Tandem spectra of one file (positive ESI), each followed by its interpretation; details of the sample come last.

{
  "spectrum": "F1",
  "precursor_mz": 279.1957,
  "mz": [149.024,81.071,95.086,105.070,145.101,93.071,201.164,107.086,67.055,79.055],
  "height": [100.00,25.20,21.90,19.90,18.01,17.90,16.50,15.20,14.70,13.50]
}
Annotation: Composition C17H27O3+; not identified further. (p = 1.00). Collision energy 27.5.
Fragment ions: 67.055 = C5H7+ | 79.055 = C6H7+ | 81.071 = C6H9+ (loss of C11H18O3) | 93.071 = C7H9+ (loss of C10H18O3) | 95.086 = C7H11+ (loss of C10H16O3) | 105.070 = C8H9+ (loss of C9H18O3) | 107.086 = C8H11+ (loss of C9H16O3) | 145.101 = C11H13+ (loss of C6H14O3) | 201.164 = C15H21+ (loss of C2H6O3)

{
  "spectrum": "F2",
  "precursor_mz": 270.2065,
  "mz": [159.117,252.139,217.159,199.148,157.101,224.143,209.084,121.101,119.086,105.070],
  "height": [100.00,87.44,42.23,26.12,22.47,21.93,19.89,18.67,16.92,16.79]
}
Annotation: Likely formula C15H24O3 ([M+NH4]+, ion C15H28NO3+). (p = 0.80). Collision energy 27.5.
Fragment ions: 105.070 = C8H9+ (loss of C7H19NO3) | 119.086 = C9H11+ (loss of C6H17NO3) | 121.101 = C9H13+ (loss of C6H15NO3) | 157.101 = C12H13+ (loss of C3H15NO3) | 159.117 = C12H15+ (loss of C3H13NO3) | 199.148 = C15H19+ (loss of H9NO3) | 217.159 = C15H21O+ (loss of 2 H2O + NH3)

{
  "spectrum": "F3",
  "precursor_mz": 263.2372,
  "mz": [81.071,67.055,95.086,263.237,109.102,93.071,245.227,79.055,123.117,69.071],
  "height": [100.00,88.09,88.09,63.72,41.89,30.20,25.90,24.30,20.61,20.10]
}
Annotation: Composition C18H31O+; not identified further. (p = 1.00). Collision energy 27.5.
Fragment ions: 67.055 = C5H7+ (loss of C13H24O) | 69.071 = C5H9+ (loss of C13H22O) | 79.055 = C6H7+ (loss of C12H24O) | 81.071 = C6H9+ (loss of C12H22O) | 93.071 = C7H9+ (loss of C11H22O) | 95.086 = C7H11+ (loss of C11H20O) | 109.102 = C8H13+ (loss of C10H18O) | 123.117 = C9H15+ (loss of C9H16O) | 245.227 = C18H29+ (loss of H2O) | 263.237 = C18H31O+ precursor

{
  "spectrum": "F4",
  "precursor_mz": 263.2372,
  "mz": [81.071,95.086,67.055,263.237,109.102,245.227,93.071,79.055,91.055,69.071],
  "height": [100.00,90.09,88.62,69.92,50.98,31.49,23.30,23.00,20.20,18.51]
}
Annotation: Composition C18H31O+; not identified further. (p = 1.00). Collision energy 27.5.
Fragment ions: 67.055 = C5H7+ (loss of C13H24O) | 69.071 = C5H9+ (loss of C13H22O) | 79.055 = C6H7+ (loss of C12H24O) | 81.071 = C6H9+ (loss of C12H22O) | 91.055 = C7H7+ (loss of C11H24O) | 93.071 = C7H9+ (loss of C11H22O) | 95.086 = C7H11+ (loss of C11H20O) | 109.102 = C8H13+ (loss of C10H18O) | 245.227 = C18H29+ (loss of H2O) | 263.237 = C18H31O+ precursor

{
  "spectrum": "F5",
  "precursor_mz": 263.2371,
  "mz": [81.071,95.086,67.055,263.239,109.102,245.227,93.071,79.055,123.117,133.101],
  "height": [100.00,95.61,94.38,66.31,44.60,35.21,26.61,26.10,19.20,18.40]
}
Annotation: Mass differences fit H2O to 245.227. Small ions: 133.101 C10H13+, 123.117 C9H15+, 109.102 C8H13+, 95.086 C7H11+, 93.071 C7H9+. Collision energy 27.5.

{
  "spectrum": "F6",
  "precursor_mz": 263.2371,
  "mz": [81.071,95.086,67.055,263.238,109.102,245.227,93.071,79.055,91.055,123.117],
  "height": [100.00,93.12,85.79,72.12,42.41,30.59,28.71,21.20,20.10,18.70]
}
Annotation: Composition C18H31O+; not identified further. (p = 1.00). Collision energy 27.5.
Fragment ions: 67.055 = C5H7+ (loss of C13H24O) | 79.055 = C6H7+ (loss of C12H24O) | 81.071 = C6H9+ (loss of C12H22O) | 91.055 = C7H7+ (loss of C11H24O) | 93.071 = C7H9+ (loss of C11H22O) | 95.086 = C7H11+ (loss of C11H20O) | 109.102 = C8H13+ (loss of C10H18O) | 123.117 = C9H15+ (loss of C9H16O) | 245.227 = C18H29+ (loss of H2O) | 263.238 = C18H31O+ precursor

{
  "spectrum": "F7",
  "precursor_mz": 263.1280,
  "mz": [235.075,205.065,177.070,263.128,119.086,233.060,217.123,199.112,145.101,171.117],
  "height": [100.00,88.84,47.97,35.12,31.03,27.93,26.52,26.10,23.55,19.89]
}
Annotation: Composition C15H19O4+; not identified further. (p = 1.00). Collision energy 27.5.
Fragment ions: 119.086 = C9H11+ (loss of C6H8O4) | 145.101 = C11H13+ (loss of C4H6O4) | 171.117 = C13H15+ (loss of C2H4O4) | 177.070 = C14H9+ (loss of CH10O4) | 199.112 = C14H15O+ (loss of CH2O2 + H2O) | 217.123 = C14H17O2+ (loss of CH2O2) | 263.128 = C15H19O4+ precursor

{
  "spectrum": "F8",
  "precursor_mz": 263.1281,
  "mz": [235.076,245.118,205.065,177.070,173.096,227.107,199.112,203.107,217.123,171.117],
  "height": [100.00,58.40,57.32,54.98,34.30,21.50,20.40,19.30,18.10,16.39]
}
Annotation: Composition C15H19O4+; not identified further. (p = 1.00). Collision energy 27.5.
Fragment ions: 171.117 = C13H15+ (loss of C2H4O4) | 173.096 = C12H13O+ (loss of C3H6O3) | 177.070 = C14H9+ (loss of CH10O4) | 199.112 = C14H15O+ (loss of CH2O2 + H2O) | 203.107 = C13H15O2+ (loss of C2H4O2) | 217.123 = C14H17O2+ (loss of CH2O2) | 227.107 = C15H15O2+ (loss of 2 H2O) | 245.118 = C15H17O3+ (loss of H2O)

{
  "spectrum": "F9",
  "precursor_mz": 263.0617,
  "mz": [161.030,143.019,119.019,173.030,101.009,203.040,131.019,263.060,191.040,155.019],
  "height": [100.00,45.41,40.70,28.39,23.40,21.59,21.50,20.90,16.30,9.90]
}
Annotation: Mass differences fit C2H4O2 to 203.040, C5H8O4 to 131.019, C6H10O5 to 101.009. Collision energy 27.5.

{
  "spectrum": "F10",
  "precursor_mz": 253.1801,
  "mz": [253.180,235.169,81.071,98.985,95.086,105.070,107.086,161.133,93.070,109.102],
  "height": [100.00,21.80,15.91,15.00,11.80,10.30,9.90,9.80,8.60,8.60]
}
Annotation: Likely formula C15H24O3 ([M+H]+, ion C15H25O3+). (p = 0.72). Collision energy 27.5.
Fragment ions: 81.071 = C6H9+ (loss of C9H16O3) | 93.070 = C7H9+ (loss of C8H16O3) | 95.086 = C7H11+ (loss of C8H14O3) | 105.070 = C8H9+ (loss of C7H16O3) | 107.086 = C8H11+ (loss of C7H14O3) | 109.102 = C8H13+ (loss of C7H12O3) | 161.133 = C12H17+ (loss of C3H8O3) | 235.169 = C15H23O2+ (loss of H2O) | 253.180 = C15H25O3+ precursor

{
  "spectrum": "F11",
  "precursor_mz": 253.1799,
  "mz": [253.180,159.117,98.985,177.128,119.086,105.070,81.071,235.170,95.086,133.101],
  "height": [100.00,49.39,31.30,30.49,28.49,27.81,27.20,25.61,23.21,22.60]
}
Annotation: Likely formula C15H24O3 ([M+H]+, ion C15H25O3+). (p = 0.75). Collision energy 27.5.
Fragment ions: 81.071 = C6H9+ (loss of C9H16O3) | 95.086 = C7H11+ (loss of C8H14O3) | 105.070 = C8H9+ (loss of C7H16O3) | 119.086 = C9H11+ (loss of C6H14O3) | 133.101 = C10H13+ (loss of C5H12O3) | 159.117 = C12H15+ (loss of C3H10O3) | 177.128 = C12H17O+ (loss of C3H8O2) | 235.170 = C15H23O2+ (loss of H2O) | 253.180 = C15H25O3+ precursor

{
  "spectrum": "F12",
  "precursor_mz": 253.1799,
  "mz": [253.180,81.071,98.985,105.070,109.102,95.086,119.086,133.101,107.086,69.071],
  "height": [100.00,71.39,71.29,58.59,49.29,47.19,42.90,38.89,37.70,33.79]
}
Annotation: Likely formula C15H24O3 ([M+H]+, ion C15H25O3+). (p = 0.76). Collision energy 27.5.
Fragment ions: 69.071 = C5H9+ (loss of C10H16O3) | 81.071 = C6H9+ (loss of C9H16O3) | 95.086 = C7H11+ (loss of C8H14O3) | 105.070 = C8H9+ (loss of C7H16O3) | 107.086 = C8H11+ (loss of C7H14O3) | 109.102 = C8H13+ (loss of C7H12O3) | 119.086 = C9H11+ (loss of C6H14O3) | 133.101 = C10H13+ (loss of C5H12O3) | 253.180 = C15H25O3+ precursor

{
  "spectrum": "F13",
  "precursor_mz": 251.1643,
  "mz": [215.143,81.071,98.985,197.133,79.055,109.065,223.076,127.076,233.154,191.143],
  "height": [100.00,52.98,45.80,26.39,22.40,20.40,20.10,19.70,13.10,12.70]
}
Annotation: Likely formula C15H22O3 ([M+H]+, ion C15H23O3+). (p = 0.79). Collision energy 27.5.
Fragment ions: 79.055 = C6H7+ (loss of C9H16O3) | 81.071 = C6H9+ (loss of C9H14O3) | 109.065 = C7H9O+ (loss of C8H14O2) | 127.076 = C7H11O2+ (loss of C8H12O) | 191.143 = C13H19O+ (loss of C2H4O2) | 197.133 = C15H17+ (loss of 3 H2O) | 215.143 = C15H19O+ (loss of 2 H2O) | 233.154 = C15H21O2+ (loss of H2O)

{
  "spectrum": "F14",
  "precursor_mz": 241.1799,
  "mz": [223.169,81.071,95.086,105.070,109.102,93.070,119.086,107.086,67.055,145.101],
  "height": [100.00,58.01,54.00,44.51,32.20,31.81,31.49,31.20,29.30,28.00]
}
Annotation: Likely formula C14H24O3 ([M+H]+, ion C14H25O3+). (p = 0.84). Collision energy 27.5.
Fragment ions: 67.055 = C5H7+ (loss of C9H18O3) | 81.071 = C6H9+ (loss of C8H16O3) | 93.070 = C7H9+ (loss of C7H16O3) | 95.086 = C7H11+ (loss of C7H14O3) | 105.070 = C8H9+ (loss of C6H16O3) | 107.086 = C8H11+ (loss of C6H14O3) | 109.102 = C8H13+ (loss of C6H12O3) | 119.086 = C9H11+ (loss of C5H14O3) | 145.101 = C11H13+ (loss of C3H12O3) | 223.169 = C14H23O2+ (loss of H2O)

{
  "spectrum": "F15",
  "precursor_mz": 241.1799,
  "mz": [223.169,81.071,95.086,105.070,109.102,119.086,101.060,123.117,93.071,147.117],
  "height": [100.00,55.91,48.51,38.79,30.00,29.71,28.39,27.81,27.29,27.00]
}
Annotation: Likely formula C14H24O3 ([M+H]+, ion C14H25O3+). (p = 0.72). Collision energy 27.5.
Fragment ions: 81.071 = C6H9+ (loss of C8H16O3) | 93.071 = C7H9+ (loss of C7H16O3) | 95.086 = C7H11+ (loss of C7H14O3) | 101.060 = C5H9O2+ (loss of C9H16O) | 105.070 = C8H9+ (loss of C6H16O3) | 109.102 = C8H13+ (loss of C6H12O3) | 119.086 = C9H11+ (loss of C5H14O3) | 123.117 = C9H15+ (loss of C5H10O3) | 147.117 = C11H15+ (loss of C3H10O3) | 223.169 = C14H23O2+ (loss of H2O)

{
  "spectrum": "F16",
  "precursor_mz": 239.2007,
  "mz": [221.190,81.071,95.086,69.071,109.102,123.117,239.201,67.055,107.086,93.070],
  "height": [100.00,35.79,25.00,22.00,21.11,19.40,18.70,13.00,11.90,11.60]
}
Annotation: Likely formula C15H26O2 ([M+H]+, ion C15H27O2+). (p = 0.82). Collision energy 27.5.
Fragment ions: 67.055 = C5H7+ (loss of C10H20O2) | 69.071 = C5H9+ (loss of C10H18O2) | 81.071 = C6H9+ (loss of C9H18O2) | 93.070 = C7H9+ (loss of C8H18O2) | 95.086 = C7H11+ (loss of C8H16O2) | 107.086 = C8H11+ (loss of C7H16O2) | 109.102 = C8H13+ (loss of C7H14O2) | 123.117 = C9H15+ (loss of C6H12O2) | 221.190 = C15H25O+ (loss of H2O) | 239.201 = C15H27O2+ precursor

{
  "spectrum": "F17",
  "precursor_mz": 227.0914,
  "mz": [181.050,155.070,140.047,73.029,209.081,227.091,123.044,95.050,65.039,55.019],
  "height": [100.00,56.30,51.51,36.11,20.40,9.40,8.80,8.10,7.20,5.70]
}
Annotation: Tentatively COc1cc(C(=O)CCO)cc(OC)c1O (C11H14O5, [M+H]+). (p = 0.67). Collision energy 27.5.
Fragment ions: 55.019 = C3H3O+ (loss of C8H12O4) | 65.039 = C5H5+ (loss of C6H10O5) | 73.029 = C3H5O2+ (loss of C8H10O3) | 95.050 = C6H7O+ (loss of C5H8O4) | 123.044 = C7H7O2+ (loss of C4H8O3) | 140.047 = C7H8O3+• | 155.070 = C8H11O3+ (loss of C3H4O2) | 181.050 = C9H9O4+ (loss of C2H6O) | 209.081 = C11H13O4+ (loss of H2O) | 227.091 = C11H15O5+ precursor
Chance of each structure for C11H14O5 [M+H]+: 0.67 COc1cc(C(=O)CCO)cc(OC)c1O | 0.33 none of these

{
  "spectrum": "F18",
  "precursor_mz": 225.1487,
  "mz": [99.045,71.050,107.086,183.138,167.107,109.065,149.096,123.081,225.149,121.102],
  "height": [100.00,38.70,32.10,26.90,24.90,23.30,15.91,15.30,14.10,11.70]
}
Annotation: Likely formula C13H20O3 ([M+H]+, ion C13H21O3+). (p = 0.84). Collision energy 27.5.
Fragment ions: 71.050 = C4H7O+ (loss of C9H14O2) | 99.045 = C5H7O2+ (loss of C8H14O) | 107.086 = C8H11+ (loss of C5H10O3) | 109.065 = C7H9O+ (loss of C6H12O2) | 121.102 = C9H13+ (loss of C4H8O3) | 123.081 = C8H11O+ (loss of C5H10O2) | 149.096 = C10H13O+ (loss of C3H8O2) | 167.107 = C10H15O2+ (loss of C3H6O) | 183.138 = C11H19O2+ (loss of C2H2O) | 225.149 = C13H21O3+ precursor

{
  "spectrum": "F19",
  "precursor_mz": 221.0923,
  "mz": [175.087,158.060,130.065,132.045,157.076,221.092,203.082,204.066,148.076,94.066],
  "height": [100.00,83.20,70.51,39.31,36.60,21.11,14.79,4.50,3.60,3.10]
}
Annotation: Tentatively Oxindolylalanine, NC(CC1C(=O)Nc2ccccc21)C(=O)O (C11H12N2O3, [M+H]+). Likely class: Indoles and derivatives. (p = 0.64). Collision energy 27.5.
Fragment ions: 130.065 = C9H8N+ (loss of C2H5NO3) | 132.045 = C8H6NO+ (loss of C3H7NO2) | 157.076 = C10H9N2+ (loss of CH2O2 + H2O) | 158.060 = C10H8NO+ (loss of CH5NO2) | 175.087 = C10H11N2O+ (loss of CH2O2) | 203.082 = C11H11N2O2+ (loss of H2O) | 204.066 = C11H10NO3+ (loss of NH3) | 221.092 = C11H13N2O3+ precursor
Chance of each structure for C11H12N2O3 [M+H]+: 0.64 Oxindolylalanine, NC(CC1C(=O)Nc2ccccc21)C(=O)O | 0.04 O=C(O)C1CC2c3ccccc3NOC2N1 | 0.04 2-(3-amino-2-oxo-3,4-dihydro-1H-quinolin-4-yl)acetic acid, NC1C(=O)Nc2ccccc2C1CC(=O)O | 0.03 O=C(O)C1CC2(O)c3ccccc3NC2N1 | 0.25 none of these

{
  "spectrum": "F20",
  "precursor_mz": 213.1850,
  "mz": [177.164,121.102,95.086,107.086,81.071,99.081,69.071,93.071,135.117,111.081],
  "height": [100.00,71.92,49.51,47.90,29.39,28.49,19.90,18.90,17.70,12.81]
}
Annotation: Likely formula C13H24O2 ([M+H]+, ion C13H25O2+). (p = 0.89). Collision energy 27.5.
Fragment ions: 69.071 = C5H9+ (loss of C8H16O2) | 81.071 = C6H9+ (loss of C7H16O2) | 93.071 = C7H9+ (loss of C6H16O2) | 95.086 = C7H11+ (loss of C6H14O2) | 99.081 = C6H11O+ (loss of C7H14O) | 107.086 = C8H11+ (loss of C5H14O2) | 111.081 = C7H11O+ (loss of C6H14O) | 135.117 = C10H15+ (loss of C3H10O2) | 177.164 = C13H21+ (loss of 2 H2O)

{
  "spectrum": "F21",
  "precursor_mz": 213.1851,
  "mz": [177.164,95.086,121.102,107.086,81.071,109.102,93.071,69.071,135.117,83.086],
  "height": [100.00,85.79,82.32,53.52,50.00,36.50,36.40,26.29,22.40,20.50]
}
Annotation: Likely formula C13H24O2 ([M+H]+, ion C13H25O2+). (p = 0.90). Collision energy 27.5.
Fragment ions: 69.071 = C5H9+ (loss of C8H16O2) | 81.071 = C6H9+ (loss of C7H16O2) | 83.086 = C6H11+ (loss of C7H14O2) | 93.071 = C7H9+ (loss of C6H16O2) | 95.086 = C7H11+ (loss of C6H14O2) | 107.086 = C8H11+ (loss of C5H14O2) | 109.102 = C8H13+ (loss of C5H12O2) | 135.117 = C10H15+ (loss of C3H10O2) | 177.164 = C13H21+ (loss of 2 H2O)

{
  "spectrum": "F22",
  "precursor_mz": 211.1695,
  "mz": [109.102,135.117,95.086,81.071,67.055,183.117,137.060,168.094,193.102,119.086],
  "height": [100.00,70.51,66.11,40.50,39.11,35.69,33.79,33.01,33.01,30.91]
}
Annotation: Likely formula C13H22O2 ([M+H]+, ion C13H23O2+). (p = 0.90). Collision energy 27.5.
Fragment ions: 67.055 = C5H7+ (loss of C8H16O2) | 81.071 = C6H9+ (loss of C7H14O2) | 95.086 = C7H11+ (loss of C6H12O2) | 109.102 = C8H13+ (loss of C5H10O2) | 135.117 = C10H15+ (loss of C3H8O2)

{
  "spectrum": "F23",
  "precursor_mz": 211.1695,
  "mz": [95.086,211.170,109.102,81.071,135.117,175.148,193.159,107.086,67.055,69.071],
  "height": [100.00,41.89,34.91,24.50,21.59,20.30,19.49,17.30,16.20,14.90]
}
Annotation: Probably FA 13:1;O, C13H24O3, as [M+H-H2O]+. (p = 0.73). Collision energy 27.5.
Fragment ions: 67.055 = C5H7+ (loss of C8H16O2) | 69.071 = C5H9+ (loss of C8H14O2) | 81.071 = C6H9+ (loss of C7H14O2) | 95.086 = C7H11+ (loss of C6H12O2) | 107.086 = C8H11+ (loss of C5H12O2) | 109.102 = C8H13+ (loss of C5H10O2) | 135.117 = C10H15+ (loss of C3H8O2) | 175.148 = C13H19+ (loss of 2 H2O) | 193.159 = C13H21O+ (loss of H2O) | 211.170 = C13H23O2+ precursor

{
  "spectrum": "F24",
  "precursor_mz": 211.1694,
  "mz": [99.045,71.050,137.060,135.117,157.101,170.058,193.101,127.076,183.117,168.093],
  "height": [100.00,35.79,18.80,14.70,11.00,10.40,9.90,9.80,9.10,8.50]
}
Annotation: A weak lead: FA 10:2 ester of propanol, C13H22O2, [M+H]+. (p = 0.58). Collision energy 27.5.
Fragment ions: 71.050 = C4H7O+ (loss of C9H16O) | 99.045 = C5H7O2+ (loss of C8H16) | 127.076 = C7H11O2+ (loss of C6H12) | 135.117 = C10H15+ (loss of C3H8O2)

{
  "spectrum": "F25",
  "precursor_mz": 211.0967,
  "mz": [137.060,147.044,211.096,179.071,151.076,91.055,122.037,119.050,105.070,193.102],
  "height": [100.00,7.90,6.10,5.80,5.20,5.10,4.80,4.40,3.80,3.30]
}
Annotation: Likely formula C11H14O4 ([M+H]+, ion C11H15O4+). (p = 0.82). Collision energy 27.5.
Fragment ions: 91.055 = C7H7+ (loss of C4H8O4) | 119.050 = C8H7O+ (loss of C3H8O3) | 137.060 = C8H9O2+ (loss of C3H6O2) | 147.044 = C9H7O2+ (loss of C2H8O2) | 151.076 = C9H11O2+ (loss of C2H4O2) | 179.071 = C10H11O3+ (loss of CH4O) | 211.096 = C11H15O4+ precursor
Chance of each structure for C11H14O4 [M+H]+: 0.18 COC(=O)CCc1ccc(O)c(OC)c1 | 0.82 none of these

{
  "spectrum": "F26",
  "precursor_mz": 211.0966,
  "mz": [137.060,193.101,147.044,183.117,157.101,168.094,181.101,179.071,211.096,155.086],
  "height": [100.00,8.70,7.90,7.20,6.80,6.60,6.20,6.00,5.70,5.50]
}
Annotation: Likely formula C11H14O4 ([M+H]+, ion C11H15O4+). (p = 0.82). Collision energy 27.5.
Fragment ions: 137.060 = C8H9O2+ (loss of C3H6O2) | 147.044 = C9H7O2+ (loss of C2H8O2) | 179.071 = C10H11O3+ (loss of CH4O) | 211.096 = C11H15O4+ precursor
Chance of each structure for C11H14O4 [M+H]+: 0.49 COC(=O)CCc1ccc(O)c(OC)c1 | 0.51 none of these

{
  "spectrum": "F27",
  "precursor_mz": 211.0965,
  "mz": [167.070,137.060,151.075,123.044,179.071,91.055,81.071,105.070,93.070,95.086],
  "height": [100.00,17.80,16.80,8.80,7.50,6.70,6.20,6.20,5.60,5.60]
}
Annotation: Ion formula probably C11H15O4+. The call may need more than this one scan. (p = 0.59). Collision energy 27.5.
Fragment ions: 81.071 = C6H9+ (loss of C5H6O4) | 91.055 = C7H7+ (loss of C4H8O4) | 93.070 = C7H9+ (loss of C4H6O4) | 95.086 = C7H11+ (loss of C4H4O4) | 105.070 = C8H9+ (loss of C3H6O4) | 123.044 = C7H7O2+ (loss of C4H8O2) | 137.060 = C8H9O2+ (loss of C3H6O2) | 151.075 = C9H11O2+ (loss of C2H4O2) | 167.070 = C9H11O3+ (loss of C2H4O) | 179.071 = C10H11O3+ (loss of CH4O)

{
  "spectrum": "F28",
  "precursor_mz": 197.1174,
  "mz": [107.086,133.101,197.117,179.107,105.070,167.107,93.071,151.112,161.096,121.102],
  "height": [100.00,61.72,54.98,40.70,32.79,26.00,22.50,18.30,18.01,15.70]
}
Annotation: Likely Loliolide, CC1(C)CC(O)CC2(C)OC(=O)C=C12 (C11H16O3, [M+H]+). (p = 0.73). Collision energy 27.5.
Fragment ions: 93.071 = C7H9+ (loss of C4H8O3) | 105.070 = C8H9+ (loss of C3H8O3) | 107.086 = C8H11+ (loss of C3H6O3) | 121.102 = C9H13+ (loss of C2H4O3) | 133.101 = C10H13+ (loss of CH2O2 + H2O) | 151.112 = C10H15O+ (loss of CH2O2) | 161.096 = C11H13O+ (loss of 2 H2O) | 167.107 = C10H15O2+ (loss of CH2O) | 179.107 = C11H15O2+ (loss of H2O) | 197.117 = C11H17O3+ precursor
Chance of each structure for C11H16O3 [M+H]+: 0.73 Loliolide, CC1(C)CC(O)CC2(C)OC(=O)C=C12 | 0.05 CC1C2CC(C1CO)C1C(=O)OCC21 | 0.22 none of these

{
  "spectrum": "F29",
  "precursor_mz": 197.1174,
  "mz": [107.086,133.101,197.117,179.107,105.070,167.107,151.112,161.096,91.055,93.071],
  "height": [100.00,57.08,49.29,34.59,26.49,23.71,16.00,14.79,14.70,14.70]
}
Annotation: Likely Loliolide, CC1(C)CC(O)CC2(C)OC(=O)C=C12 (C11H16O3, [M+H]+). (p = 0.71). Collision energy 27.5.
Fragment ions: 91.055 = C7H7+ (loss of C4H10O3) | 93.071 = C7H9+ (loss of C4H8O3) | 105.070 = C8H9+ (loss of C3H8O3) | 107.086 = C8H11+ (loss of C3H6O3) | 133.101 = C10H13+ (loss of CH2O2 + H2O) | 151.112 = C10H15O+ (loss of CH2O2) | 161.096 = C11H13O+ (loss of 2 H2O) | 167.107 = C10H15O2+ (loss of CH2O) | 179.107 = C11H15O2+ (loss of H2O) | 197.117 = C11H17O3+ precursor
Chance of each structure for C11H16O3 [M+H]+: 0.71 Loliolide, CC1(C)CC(O)CC2(C)OC(=O)C=C12 | 0.05 CC1C2CC(C1CO)C1C(=O)OCC21 | 0.24 none of these

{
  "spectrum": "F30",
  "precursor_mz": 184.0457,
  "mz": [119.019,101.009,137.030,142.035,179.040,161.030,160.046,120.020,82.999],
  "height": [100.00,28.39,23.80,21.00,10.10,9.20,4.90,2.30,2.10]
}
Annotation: Reads as magnesium adduct ion (MgC6H10NO4+). (p = 0.63). Collision energy 27.5.

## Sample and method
Study organism: Laurus nobilis
Mass spectrometer: Q Exactive
Title: Reference metabolome of Laurus nobilis, several tissues, redundant spectra removed
